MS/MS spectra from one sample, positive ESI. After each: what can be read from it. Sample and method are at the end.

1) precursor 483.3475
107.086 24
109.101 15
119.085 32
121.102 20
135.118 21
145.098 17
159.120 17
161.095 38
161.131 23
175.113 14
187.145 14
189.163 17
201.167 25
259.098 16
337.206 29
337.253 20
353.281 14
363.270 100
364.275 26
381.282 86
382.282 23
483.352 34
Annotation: The ion is C31H47O4+. A better scan would help confirm this. It comes off at 518 s.

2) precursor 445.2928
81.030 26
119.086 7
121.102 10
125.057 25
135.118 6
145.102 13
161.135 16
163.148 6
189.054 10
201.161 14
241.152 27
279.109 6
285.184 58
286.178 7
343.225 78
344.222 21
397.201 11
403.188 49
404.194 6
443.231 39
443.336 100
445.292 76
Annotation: Ion C25H42NaO5+, likely [M+Na]+ of C25H42O5; structure open. It comes off at 512 s.

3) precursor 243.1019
105.071 3 C8H9+
128.063 8 C10H8+•
131.049 14 C9H7O+
155.055 3
159.043 9
170.060 3
173.062 16
174.063 5
175.038 12 C10H7O3+ loss of C5H8
177.052 4
179.087 3
182.040 3
187.038 19 C11H7O3+ loss of C4H8
189.054 78 C11H9O3+ loss of C4H6
190.058 17
197.058 4
201.055 18 C12H9O3+ loss of C3H6
203.069 8
211.074 5
212.082 5
213.053 5
243.102 100 precursor
Annotation: The ion is C15H15O3+. A better scan would help confirm this. It comes off at 522 s.
Structure candidates for C15H16O4 [M+H-H2O]+, most likely first: Auraptenol, C=C(C)C(O)Cc1c(OC)ccc2ccc(=O)oc12: 18%; Micromarin F, COc1ccc2ccc(=O)oc2c1CC=C(C)CO: 8%; Isomeranzin, COc1ccc2ccc(=O)oc2c1CC(=O)C(C)C: 3%; not listed: 71%

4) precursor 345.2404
81.031 8 C3H6NaO+
81.068 1
83.051 1
109.100 1
119.086 1 C9H11+
125.057 6 C5H10NaO2+
143.071 1 C7H11O3+
163.152 2
178.041 1
195.054 1
203.186 1
230.139 1
236.119 1
243.101 1
243.173 16 C15H24NaO+
244.173 1
272.157 1
278.157 1
308.267 1
327.228 5
343.224 3
345.241 100 precursor
Annotation: Ion formula probably C20H34NaO3+. It comes off at 505 s.
Structure candidates for C20H34O3 [M+Na]+, most likely first: C=CC(C)(O)CCC=C(C)CC(C=C(C)C)OC(=O)C(C)CC: 7%; CC(C)=CCCC1(C)OC1CCC(C)=CCOC(=O)CC(C)C (in silico): 4%; not listed: 89%

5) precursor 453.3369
109.100 18
119.086 17 C9H11+
133.100 19
135.117 15 C10H15+
147.118 19 C11H15+
149.135 21
157.102 16 C12H13+
159.115 18
187.145 15
189.158 15
201.164 46 C15H21+
229.086 17 C14H13O3+
229.162 15
313.254 17
337.253 25 C24H33O+
363.268 42 C26H35O+ loss of C4H10O2
364.272 17
381.279 61 C26H37O2+ loss of C4H8O
417.316 19 C30H41O+ loss of 2 H2O
435.324 76
436.329 18
453.336 100 precursor
Annotation: The ion is C30H45O3+. It comes off at 518 s.

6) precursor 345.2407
81.030 11
81.071 2 C6H9+
95.086 2 C7H11+
119.087 2
125.058 15 C5H10NaO2+
135.115 2
143.065 1
145.101 2 C11H13+
163.148 3 C12H19+
201.162 1
243.176 16 C17H23O+
244.173 4
261.099 2
261.180 2
263.147 1
267.125 1
323.124 1
327.090 1
327.228 3
328.228 1
343.223 5
345.240 100 precursor
Annotation: Ion C20H34NaO3+, likely [M+Na]+ of C20H34O3; structure open. It comes off at 506 s.
Structure candidates for C20H34O3 [M+Na]+, most likely first: CC(C)CC(=O)OC1CC2(C)OC(C)(C)C1CC1C(C)CCC12: 11%; CC1=CCC2(C)CCC(O)(C(C)C)C2C(OC(=O)CC(C)C)C1: 5%; CCC(C)C(=O)OC(C)(C)C12CC3CC(C1)C(C(C)(C)O)(C3)C2: 4%; not listed: 80%

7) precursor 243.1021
128.061 4
129.066 5
131.048 30
143.048 4 C10H7O+
159.043 10 C10H7O2+ loss of C5H8O
159.976 4
161.060 6 C10H9O2+ loss of C5H6O
171.042 4
173.059 7 C11H9O2+ loss of C4H6O
175.041 19
177.054 5
187.040 9
189.054 92 C11H9O3+ loss of C4H6
190.002 4
190.061 12
199.040 4 C12H7O3+ loss of C3H8
200.072 5
201.055 24 C12H9O3+ loss of C3H6
202.054 7
212.085 10
213.055 10 C13H9O3+ loss of C2H6
243.102 100 precursor
Annotation: The ion is C15H15O3+. A better scan would help confirm this. It comes off at 524 s.
Structure candidates, most likely first: Auraptenol, C=C(C)C(O)Cc1c(OC)ccc2ccc(=O)oc12 as [M+H-H2O]+: 19%; Meranzin, COc1ccc2ccc(=O)oc2c1CC(O)C(C)(C)O as [M+H-2H2O]+: 4%; not listed: 77%

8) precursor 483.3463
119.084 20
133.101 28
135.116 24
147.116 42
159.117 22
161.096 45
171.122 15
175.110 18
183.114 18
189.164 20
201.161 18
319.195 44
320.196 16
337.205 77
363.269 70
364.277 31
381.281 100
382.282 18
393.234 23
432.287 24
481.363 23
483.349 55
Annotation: The ion is C31H47O4+. A better scan would help confirm this. It comes off at 519 s.

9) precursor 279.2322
79.056 4
81.070 50 C6H9+
83.084 5
95.085 41 C7H11+
107.084 4
109.101 42 C8H13+
121.100 6
123.117 25 C9H15+
133.101 3 C10H13+
135.116 5
137.133 13 C10H17+
147.118 4
159.114 3
161.131 5
163.148 3 C12H19+
167.107 4 C10H15O2+
177.134 4
195.140 6
209.154 6 C13H21O2+ loss of C5H10
223.170 4 C14H23O2+ loss of C4H8
261.221 4 C18H29O+ loss of H2O
279.232 100 precursor
Annotation: Probably FA 18:3, C18H30O2, as [M+H]+. It comes off at 531 s.

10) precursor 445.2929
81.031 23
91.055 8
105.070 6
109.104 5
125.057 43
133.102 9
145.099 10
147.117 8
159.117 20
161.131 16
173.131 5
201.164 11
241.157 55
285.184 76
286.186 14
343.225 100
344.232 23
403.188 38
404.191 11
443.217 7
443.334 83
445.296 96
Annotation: Low-mass fragments fit 159.117 C12H15+, 147.117 C11H15+, 105.070 C8H9+. It comes off at 514 s.

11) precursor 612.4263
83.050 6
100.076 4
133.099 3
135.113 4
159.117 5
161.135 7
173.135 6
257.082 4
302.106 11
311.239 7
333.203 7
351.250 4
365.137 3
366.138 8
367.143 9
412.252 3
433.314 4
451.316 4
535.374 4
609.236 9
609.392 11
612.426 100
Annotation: Ion formula probably C37H58NO6+. A better scan would help confirm this. It comes off at 504 s.

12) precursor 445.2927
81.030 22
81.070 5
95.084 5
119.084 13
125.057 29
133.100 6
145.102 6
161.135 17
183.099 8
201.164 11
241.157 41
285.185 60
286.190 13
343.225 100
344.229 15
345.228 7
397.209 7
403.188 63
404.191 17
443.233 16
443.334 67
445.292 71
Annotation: Ion formula probably C25H42NaO5+. A better scan would help confirm this. It comes off at 513 s.

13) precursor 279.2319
81.069 52 C6H9+
82.074 4
95.086 41 C7H11+
107.087 3 C8H11+
109.102 28 C8H13+
110.106 3
123.117 34 C9H15+
131.084 3
135.115 4
136.931 5
137.133 14 C10H17+
151.110 3
151.147 6
159.117 4
179.145 3
187.143 6
195.140 5
205.163 3
243.211 7 C18H27+ loss of 2 H2O
245.224 3
261.222 3 C18H29O+ loss of H2O
279.232 100 precursor
Annotation: Probably FA 18:3, C18H30O2, as [M+H]+. It comes off at 531 s.

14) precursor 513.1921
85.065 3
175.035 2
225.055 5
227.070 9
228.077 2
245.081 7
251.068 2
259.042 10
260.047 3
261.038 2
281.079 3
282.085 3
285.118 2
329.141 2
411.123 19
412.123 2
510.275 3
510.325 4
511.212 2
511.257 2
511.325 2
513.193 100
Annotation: Low-mass fragments fit 85.065 C5H9O+. It comes off at 535 s.

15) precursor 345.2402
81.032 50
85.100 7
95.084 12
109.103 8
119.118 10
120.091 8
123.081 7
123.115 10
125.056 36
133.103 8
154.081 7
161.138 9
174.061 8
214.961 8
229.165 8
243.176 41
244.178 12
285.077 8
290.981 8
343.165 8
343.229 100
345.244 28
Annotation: Ion formula probably C20H34NaO3+. It comes off at 535 s.

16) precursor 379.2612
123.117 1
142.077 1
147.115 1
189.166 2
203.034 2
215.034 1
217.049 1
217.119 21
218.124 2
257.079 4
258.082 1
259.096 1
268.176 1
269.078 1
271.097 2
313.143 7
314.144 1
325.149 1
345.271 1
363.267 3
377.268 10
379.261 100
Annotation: The ion is C24H36NaO2+. This ion alone may not settle the call. It comes off at 520 s.

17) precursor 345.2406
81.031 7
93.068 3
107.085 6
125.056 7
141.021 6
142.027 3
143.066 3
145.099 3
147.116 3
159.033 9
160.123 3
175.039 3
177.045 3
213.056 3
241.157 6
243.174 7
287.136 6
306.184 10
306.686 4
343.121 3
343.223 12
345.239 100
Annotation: Ion formula probably C20H34NaO3+. It comes off at 516 s.

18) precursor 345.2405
81.031 10 C3H6NaO+
81.072 2
95.086 2 C7H11+
107.087 3
111.085 1
123.121 2
125.058 8 C5H10NaO2+
159.032 2
163.146 2
185.116 2 C10H17O3+
243.172 15 C15H24NaO+
243.946 1
244.174 3
245.951 1
272.151 2
281.335 2
284.064 2
302.906 1
312.977 1
327.227 4
343.223 2
345.240 100 precursor
Annotation: Ion formula probably C20H34NaO3+. It comes off at 503 s.

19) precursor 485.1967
131.048 9 C9H7O+
159.043 8
180.081 4
189.055 100 C11H9O3+
190.057 17
203.071 27 C12H11O3+
204.074 7
227.069 11
229.085 4
243.102 27 C15H15O3+
252.174 10
253.082 4
259.096 24 C15H15O4+
267.102 5 C17H15O3+
283.135 13
295.137 4
309.148 12 C20H21O3+
363.087 22 C21H15O6+
364.090 4
377.106 5
483.268 8
485.198 32 precursor
Annotation: Ion formula probably C30H29O6+. Class: Coumarins and derivatives. A better scan would help confirm this. It comes off at 505 s.
Structure candidates for C30H28O6 [M+H]+, most likely first: C=C(C)C1C(c2cc3ccc(=O)oc3cc2OC)C=C(C)CC1c1cc2ccc(=O)oc2cc1OC: 6%; C=C(C)C1C(c2c(OC)ccc3ccc(=O)oc23)C=C(C)CC1c1c(OC)ccc2ccc(=O)oc12: 4%; COc1ccc2ccc(=O)oc2c1C=CC1(C)CCC(C)=CC1c1c(OC)ccc2ccc(=O)oc12: 3%; not listed: 87%

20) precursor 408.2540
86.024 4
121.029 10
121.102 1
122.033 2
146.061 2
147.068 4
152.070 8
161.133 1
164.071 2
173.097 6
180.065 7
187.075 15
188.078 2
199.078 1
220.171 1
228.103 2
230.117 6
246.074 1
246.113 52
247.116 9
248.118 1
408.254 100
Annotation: Low-mass fragments fit 152.070 C8H10NO2+, 86.024 C3H4NO2+. It comes off at 518 s.

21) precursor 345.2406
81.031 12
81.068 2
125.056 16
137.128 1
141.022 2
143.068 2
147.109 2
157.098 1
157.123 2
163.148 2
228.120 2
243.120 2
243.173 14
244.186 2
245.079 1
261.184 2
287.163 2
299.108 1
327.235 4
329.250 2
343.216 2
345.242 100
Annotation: Ion formula probably C20H34NaO3+. It comes off at 504 s.

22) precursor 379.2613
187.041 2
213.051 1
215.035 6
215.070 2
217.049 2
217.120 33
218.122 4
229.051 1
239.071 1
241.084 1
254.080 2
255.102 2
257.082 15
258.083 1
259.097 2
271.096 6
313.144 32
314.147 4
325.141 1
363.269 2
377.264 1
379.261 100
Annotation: The ion is C24H36NaO2+. This ion alone may not settle the call. It comes off at 517 s.

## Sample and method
Organism or sample type: Citrus sinensis
Instrument: maXis 4G
Preparation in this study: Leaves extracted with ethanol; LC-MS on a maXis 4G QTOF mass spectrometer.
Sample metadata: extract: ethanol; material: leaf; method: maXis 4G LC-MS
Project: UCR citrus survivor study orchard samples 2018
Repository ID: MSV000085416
